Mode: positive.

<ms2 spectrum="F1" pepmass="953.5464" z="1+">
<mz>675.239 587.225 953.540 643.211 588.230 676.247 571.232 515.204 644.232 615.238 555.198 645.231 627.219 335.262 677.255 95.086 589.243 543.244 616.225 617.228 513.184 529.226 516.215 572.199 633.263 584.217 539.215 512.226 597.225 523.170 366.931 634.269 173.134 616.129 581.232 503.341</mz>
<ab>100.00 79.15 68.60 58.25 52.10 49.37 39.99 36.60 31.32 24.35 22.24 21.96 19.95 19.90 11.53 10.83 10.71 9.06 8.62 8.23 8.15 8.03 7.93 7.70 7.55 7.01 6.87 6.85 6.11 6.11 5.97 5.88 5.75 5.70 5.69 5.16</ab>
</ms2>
Tentative composition C56H74N4NaO8+. This ion alone may not settle the call. Confidence 0.51. Observed at 6.5 min.
Peak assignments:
953.540 C56H74N4NaO8+ (precursor)
677.255 C36H38N4NaO8+
676.247 C36H37N4NaO8+•
675.239 C36H36N4NaO8+
634.269 C39H37N3NaO4+
627.219 C35H32N4NaO6+
588.230 C30H35N3NaO8+
587.225 C33H32N4NaO5+
572.199 C29H31N3NaO8+
335.262 C24H33N+•
95.086 C7H11+

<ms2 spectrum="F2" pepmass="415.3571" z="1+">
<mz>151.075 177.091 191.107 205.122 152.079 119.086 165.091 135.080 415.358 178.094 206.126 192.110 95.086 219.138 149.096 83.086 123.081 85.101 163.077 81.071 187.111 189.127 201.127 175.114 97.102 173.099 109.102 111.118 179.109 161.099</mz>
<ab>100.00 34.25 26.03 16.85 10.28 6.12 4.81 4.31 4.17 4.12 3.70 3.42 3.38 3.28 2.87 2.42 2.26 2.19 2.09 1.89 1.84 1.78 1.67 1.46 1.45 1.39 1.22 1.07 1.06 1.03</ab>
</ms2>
Tentative composition C28H47O2+. Confidence 0.87. Observed at 6.5 min.
Candidates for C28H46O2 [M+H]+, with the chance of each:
CC(C)=CCCC(C)CCCC(C)CCCC1(C)CCc2cc(O)c(C)c(C)c2O1 (0.28)
CC(C)=CCCC(C)CCCC(C)CCCC1(C)CCc2c(C)c(O)cc(C)c2O1 (0.13)
not listed (0.59)
Peak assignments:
415.358 C28H47O2+ (precursor)
205.122 C13H17O2+
191.107 C12H15O2+
177.091 C11H13O2+
165.091 C10H13O2+
151.075 C9H11O2+
135.080 C9H11O+
119.086 C9H11+

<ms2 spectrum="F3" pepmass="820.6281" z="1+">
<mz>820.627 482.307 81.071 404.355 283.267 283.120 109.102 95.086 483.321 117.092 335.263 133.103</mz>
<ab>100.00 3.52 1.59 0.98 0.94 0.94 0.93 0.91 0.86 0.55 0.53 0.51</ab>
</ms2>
Probably HexCer 40:2;O3, C46H87NO9, as [M+Na]+. This ion alone may not settle the call. Confidence 0.90. Observed at 6.5 min.
Peak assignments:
820.627 C46H87NNaO9+ (precursor)
483.321 C26H45NO7+•
482.307 C24H45NNaO7+
335.263 C24H33N+•
283.120 C17H17NO3+•
117.092 C6H13O2+
95.086 C7H11+
81.071 C6H9+

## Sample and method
Species: Zea mays with Bacillus subtilis
Acquired on: Q-Exactive
Preparation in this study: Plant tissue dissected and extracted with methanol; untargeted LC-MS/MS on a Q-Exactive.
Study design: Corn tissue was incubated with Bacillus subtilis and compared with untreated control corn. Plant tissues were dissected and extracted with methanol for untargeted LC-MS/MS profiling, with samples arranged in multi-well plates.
Material: corn plant tissue
Treatment: Bacillus subtilis inoculation
Extract: methanol
Study: Corn-Bacillus Interaction V
Keywords: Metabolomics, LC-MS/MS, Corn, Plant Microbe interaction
